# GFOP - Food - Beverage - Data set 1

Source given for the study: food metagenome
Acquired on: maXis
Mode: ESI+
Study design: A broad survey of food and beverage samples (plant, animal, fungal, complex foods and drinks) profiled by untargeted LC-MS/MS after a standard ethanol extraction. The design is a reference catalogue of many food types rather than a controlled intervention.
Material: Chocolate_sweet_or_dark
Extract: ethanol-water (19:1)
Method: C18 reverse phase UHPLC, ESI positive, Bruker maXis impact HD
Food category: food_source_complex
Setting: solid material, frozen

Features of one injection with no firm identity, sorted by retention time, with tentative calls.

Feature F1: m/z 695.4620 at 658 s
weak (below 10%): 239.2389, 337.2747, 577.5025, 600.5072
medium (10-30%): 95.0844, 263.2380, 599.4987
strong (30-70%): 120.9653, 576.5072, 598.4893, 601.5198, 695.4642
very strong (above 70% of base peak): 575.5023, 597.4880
The ion is C37H69NaO8P+. This scan alone may not settle the call.

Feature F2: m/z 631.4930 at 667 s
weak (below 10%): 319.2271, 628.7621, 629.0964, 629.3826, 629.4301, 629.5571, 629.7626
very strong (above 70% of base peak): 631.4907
Ion formula probably C37H68NaO6+. This scan alone may not settle the call.

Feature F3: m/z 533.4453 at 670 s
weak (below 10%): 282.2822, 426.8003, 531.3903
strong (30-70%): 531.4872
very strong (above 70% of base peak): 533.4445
The ion is C34H58N2NaO+. Another ion of the same compound would help confirm this.

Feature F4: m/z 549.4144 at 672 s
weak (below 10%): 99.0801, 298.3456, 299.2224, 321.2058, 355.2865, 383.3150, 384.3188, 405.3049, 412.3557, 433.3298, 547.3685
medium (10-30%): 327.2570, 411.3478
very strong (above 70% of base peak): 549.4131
The ion is C31H58NaO6+. This scan alone may not settle the call.

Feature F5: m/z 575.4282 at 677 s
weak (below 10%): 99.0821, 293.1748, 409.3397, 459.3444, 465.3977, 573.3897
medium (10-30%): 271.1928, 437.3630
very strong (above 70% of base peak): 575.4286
The ion is C33H60NaO6+. This scan alone may not settle the call.

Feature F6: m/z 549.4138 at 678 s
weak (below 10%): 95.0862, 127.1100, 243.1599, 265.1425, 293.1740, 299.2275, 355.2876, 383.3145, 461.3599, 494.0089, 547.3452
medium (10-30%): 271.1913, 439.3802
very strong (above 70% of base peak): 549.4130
The ion is C31H58NaO6+. This scan alone may not settle the call.

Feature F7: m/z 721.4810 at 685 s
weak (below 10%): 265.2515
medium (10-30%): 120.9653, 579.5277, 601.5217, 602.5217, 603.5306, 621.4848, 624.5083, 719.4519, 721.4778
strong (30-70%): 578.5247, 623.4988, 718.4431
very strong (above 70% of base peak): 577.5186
Ion C39H71NaO8P+, likely [M+Na]+ of C39H71O8P; structure open. Likely class: Glycerophospholipids. This scan alone may not settle the call. (p = 0.90).
Candidates for C39H71O8P [M+Na]+, with the chance of each: CCC=CCC=CCC=CCCCCCCCC(=O)OC(COC(=O)CCCCCCCCCCCCCCC)COP(=O)(O)OCC, p=0.30 | CCC=CCC=CCC=CCCCCCCCC(=O)OCC(COP(=O)(O)OCC)OC(=O)CCCCCCCCCCCCCCC (in silico), p=0.05 | CCCCC=CCCCCCCCC(=O)OCC(COP(=O)(O)OCC)OC(=O)CCCCCCCCCC=CCC=CCCCCC, p=0.04 | something else, p=0.61
Annotated peaks: 265.2515 C18H33O+ | 577.5186 C37H69O4+ (loss of C2H2NaO4P) | 623.4988 C39H68NaO4+ (loss of H3PO4) | 624.5083 C39H69NaO4+• | 721.4778 precursor

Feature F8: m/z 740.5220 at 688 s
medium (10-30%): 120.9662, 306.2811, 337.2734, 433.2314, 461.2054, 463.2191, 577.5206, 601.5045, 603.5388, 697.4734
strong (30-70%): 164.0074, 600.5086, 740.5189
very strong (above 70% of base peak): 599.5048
Probably PE 34:1, C39H76NO8P, as [M+Na]+. This scan alone may not settle the call. (p = 0.75).
Annotated peaks: 164.0074 C2H8NNaO4P+ | 337.2734 C21H37O3+ | 697.4734 C37H71NaO8P+ (loss of C2H5N) | 740.5189 precursor

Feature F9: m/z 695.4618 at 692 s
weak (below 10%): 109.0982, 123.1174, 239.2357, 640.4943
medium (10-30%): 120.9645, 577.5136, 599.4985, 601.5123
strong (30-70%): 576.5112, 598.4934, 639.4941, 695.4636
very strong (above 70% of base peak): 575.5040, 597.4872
Unknown.

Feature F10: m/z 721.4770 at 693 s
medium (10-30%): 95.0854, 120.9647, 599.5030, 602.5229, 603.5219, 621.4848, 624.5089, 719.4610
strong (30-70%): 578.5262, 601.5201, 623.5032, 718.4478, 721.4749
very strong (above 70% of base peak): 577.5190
The ion is C39H71NaO8P+. This scan alone may not settle the call.

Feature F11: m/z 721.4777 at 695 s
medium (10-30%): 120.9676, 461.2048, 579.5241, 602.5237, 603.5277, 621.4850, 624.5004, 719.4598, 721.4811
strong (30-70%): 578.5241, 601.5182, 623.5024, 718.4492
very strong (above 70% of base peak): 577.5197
Ion C39H71NaO8P+, likely [M+Na]+ of C39H71O8P; structure open.

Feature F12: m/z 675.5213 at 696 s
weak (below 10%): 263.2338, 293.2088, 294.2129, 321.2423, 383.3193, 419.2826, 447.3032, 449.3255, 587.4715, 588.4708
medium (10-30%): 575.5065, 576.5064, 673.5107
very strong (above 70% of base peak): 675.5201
No annotation.

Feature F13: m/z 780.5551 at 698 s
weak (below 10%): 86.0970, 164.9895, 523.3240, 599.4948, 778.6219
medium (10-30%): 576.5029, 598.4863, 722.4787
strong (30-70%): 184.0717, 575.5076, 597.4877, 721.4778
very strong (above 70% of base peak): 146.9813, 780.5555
Precursor loses C3H9N to 721.4778. By mass alone: 86.0970 C5H12N+.

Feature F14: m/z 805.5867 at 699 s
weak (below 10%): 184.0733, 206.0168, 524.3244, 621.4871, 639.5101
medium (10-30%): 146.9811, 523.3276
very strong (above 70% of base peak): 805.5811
Ion formula probably C46H82N2O7P+. (p = 0.59).
Annotated peaks: 184.0733 C5H15NO4P+ | 523.3276 C28H48N2O5P+ | 524.3244 C29H49O6P+• | 621.4871 C41H65O4+ (loss of C5H17N2O3P) | 805.5811 precursor

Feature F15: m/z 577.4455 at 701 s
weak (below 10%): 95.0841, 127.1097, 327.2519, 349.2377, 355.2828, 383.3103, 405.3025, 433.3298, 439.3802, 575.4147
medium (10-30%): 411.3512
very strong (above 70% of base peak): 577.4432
Ion formula probably C33H62NaO6+.

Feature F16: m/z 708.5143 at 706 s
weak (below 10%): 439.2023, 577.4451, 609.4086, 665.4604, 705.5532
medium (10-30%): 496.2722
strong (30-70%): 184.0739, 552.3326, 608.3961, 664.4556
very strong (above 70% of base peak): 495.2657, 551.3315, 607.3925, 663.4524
Ranked ion formulas (unconfirmed): C51H66NO+, score 0.16. Precursor loses C2H7N to 663.4524.

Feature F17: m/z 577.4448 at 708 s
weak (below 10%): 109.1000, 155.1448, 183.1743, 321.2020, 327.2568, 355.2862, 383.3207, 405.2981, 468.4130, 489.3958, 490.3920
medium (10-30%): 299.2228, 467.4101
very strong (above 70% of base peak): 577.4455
The ion is C33H62NaO6+. This scan alone may not settle the call.

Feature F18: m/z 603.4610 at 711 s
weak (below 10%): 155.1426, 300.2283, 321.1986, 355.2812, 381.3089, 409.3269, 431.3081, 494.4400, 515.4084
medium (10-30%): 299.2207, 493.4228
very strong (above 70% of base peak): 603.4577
Ion formula probably C35H64NaO6+.
Annotated peaks: 155.1426 C10H19O+ | 299.2207 C17H31O4+ | 409.3269 C23H46NaO4+ (loss of C12H18O2) | 515.4084 C33H55O4+ (loss of C2H9NaO2) | 603.4577 precursor

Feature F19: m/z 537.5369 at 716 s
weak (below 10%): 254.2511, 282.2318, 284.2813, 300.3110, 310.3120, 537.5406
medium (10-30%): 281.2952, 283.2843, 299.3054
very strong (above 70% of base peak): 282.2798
Ion formula probably C34H69N2O2+. This scan alone may not settle the call.

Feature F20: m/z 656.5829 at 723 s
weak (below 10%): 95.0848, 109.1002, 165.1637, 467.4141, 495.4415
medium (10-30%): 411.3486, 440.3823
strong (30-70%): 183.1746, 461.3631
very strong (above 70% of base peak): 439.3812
The ion is C39H78NO6+. This scan alone may not settle the call.

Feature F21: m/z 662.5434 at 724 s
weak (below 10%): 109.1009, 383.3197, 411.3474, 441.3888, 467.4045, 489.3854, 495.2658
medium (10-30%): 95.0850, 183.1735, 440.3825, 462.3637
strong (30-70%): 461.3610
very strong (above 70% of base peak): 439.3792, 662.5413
By mass alone: 109.1009 C8H13+, 95.0850 C7H11+.

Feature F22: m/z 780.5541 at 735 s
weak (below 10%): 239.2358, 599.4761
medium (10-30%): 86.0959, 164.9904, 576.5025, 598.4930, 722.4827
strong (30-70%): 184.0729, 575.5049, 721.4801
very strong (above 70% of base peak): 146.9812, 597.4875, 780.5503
Tentatively the lipid PC 34:2 (C42H80NO8P, [M+Na]+). (p = 0.60).
Annotated peaks: 86.0959 C5H12N+ | 146.9812 C2H5NaO4P+ | 239.2358 C16H31O+ | 575.5049 C40H65NO+• | 597.4875 C39H65O4+ (loss of C3H15NNaO4P) | 780.5503 precursor

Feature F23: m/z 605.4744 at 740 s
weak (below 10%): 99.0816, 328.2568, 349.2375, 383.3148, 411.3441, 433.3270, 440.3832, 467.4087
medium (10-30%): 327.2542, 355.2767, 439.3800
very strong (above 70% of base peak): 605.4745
The ion is C35H66NaO6+. This scan alone may not settle the call.

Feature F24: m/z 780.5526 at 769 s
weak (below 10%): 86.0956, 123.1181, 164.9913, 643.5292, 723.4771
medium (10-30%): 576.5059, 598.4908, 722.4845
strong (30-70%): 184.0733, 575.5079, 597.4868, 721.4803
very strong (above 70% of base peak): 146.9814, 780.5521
Tentatively the lipid PC 34:2 (C42H80NO8P, [M+Na]+). (p = 0.61).
Annotated peaks: 86.0956 C5H12N+ | 146.9814 C2H5NaO4P+ | 164.9913 C2H7NaO5P+ | 597.4868 C39H65O4+ (loss of C3H15NNaO4P) | 643.5292 C41H71O5+ (loss of CH9NNaO3P) | 780.5521 precursor

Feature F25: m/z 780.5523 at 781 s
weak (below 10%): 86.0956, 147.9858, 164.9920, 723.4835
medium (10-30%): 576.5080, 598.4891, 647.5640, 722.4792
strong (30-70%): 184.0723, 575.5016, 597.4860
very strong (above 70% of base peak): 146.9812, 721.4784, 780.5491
Tentatively the lipid PC 34:2 (C42H80NO8P, [M+Na]+). (p = 0.61).
Annotated peaks: 86.0956 C5H12N+ | 146.9812 C2H5NaO4P+ | 164.9920 C2H7NaO5P+ | 721.4784 C39H71NaO8P+ (loss of C3H9N) | 780.5491 precursor

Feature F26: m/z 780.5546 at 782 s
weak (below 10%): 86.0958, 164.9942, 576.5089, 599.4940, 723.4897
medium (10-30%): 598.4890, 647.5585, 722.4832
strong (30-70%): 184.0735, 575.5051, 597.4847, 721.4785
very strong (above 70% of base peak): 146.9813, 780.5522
Tentatively the lipid PC 34:2 (C42H80NO8P, [M+Na]+). (p = 0.60).
Annotated peaks: 86.0958 C5H12N+ | 146.9813 C2H5NaO4P+ | 575.5051 C40H65NO+• | 721.4785 C39H71NaO8P+ (loss of C3H9N) | 723.4897 C39H73NaO8P+ (loss of C3H7N) | 780.5522 precursor

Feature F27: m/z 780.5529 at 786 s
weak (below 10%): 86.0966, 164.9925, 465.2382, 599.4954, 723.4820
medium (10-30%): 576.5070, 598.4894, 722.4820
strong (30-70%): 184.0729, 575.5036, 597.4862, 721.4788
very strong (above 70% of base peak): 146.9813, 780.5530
Tentatively the lipid PC 34:2 (C42H80NO8P, [M+Na]+). (p = 0.61).
Annotated peaks: 86.0966 C5H12N+ | 146.9813 C2H5NaO4P+ | 164.9925 C2H7NaO5P+ | 465.2382 C23H39NaO6P+ | 721.4788 C39H71NaO8P+ (loss of C3H9N) | 780.5530 precursor

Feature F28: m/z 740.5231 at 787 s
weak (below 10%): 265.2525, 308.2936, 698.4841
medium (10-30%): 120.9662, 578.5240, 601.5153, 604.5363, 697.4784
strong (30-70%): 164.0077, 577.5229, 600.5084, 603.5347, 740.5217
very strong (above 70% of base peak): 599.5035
Ion C41H75NO8P+, likely [M+H]+ of C41H74NO8P; structure open. This scan alone may not settle the call. (p = 0.87).
Annotated peaks: 265.2525 C18H33O+ | 308.2936 C20H38NO+ | 599.5035 C39H67O4+ (loss of C2H8NO4P) | 601.5153 C39H69O4+ (loss of C2H6NO4P) | 603.5347 C39H71O4+ (loss of C2H4NO4P) | 697.4784 C39H70O8P+ (loss of C2H5N) | 740.5217 precursor

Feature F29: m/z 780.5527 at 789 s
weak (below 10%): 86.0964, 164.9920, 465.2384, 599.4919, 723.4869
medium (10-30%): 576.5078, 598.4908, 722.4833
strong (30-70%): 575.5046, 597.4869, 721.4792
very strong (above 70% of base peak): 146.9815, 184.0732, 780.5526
Tentatively the lipid PC 34:2 (C42H80NO8P, [M+Na]+). (p = 0.61).
Annotated peaks: 86.0964 C5H12N+ | 146.9815 C2H5NaO4P+ | 164.9920 C2H7NaO5P+ | 465.2384 C23H39NaO6P+ | 597.4869 C39H65O4+ (loss of C3H15NNaO4P) | 721.4792 C39H71NaO8P+ (loss of C3H9N) | 780.5526 precursor

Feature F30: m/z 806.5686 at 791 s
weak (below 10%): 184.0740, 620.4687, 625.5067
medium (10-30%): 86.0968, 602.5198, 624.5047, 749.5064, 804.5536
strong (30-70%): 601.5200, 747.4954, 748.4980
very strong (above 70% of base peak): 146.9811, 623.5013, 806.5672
Ion formula probably C44H82NNaO8P+. Likely class: Glycerophospholipids. (p = 0.74).
Annotated peaks: 86.0968 C5H12N+ | 146.9811 C2H5NaO4P+ | 748.4980 C41H74NaO8P+• | 749.5064 C41H75NaO8P+ (loss of C3H7N) | 806.5672 precursor

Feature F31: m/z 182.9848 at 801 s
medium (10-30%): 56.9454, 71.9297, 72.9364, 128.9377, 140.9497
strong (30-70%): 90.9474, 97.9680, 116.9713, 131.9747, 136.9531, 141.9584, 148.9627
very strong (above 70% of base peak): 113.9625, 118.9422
Likely inorganic or metal-containing ion. (p = 0.80)
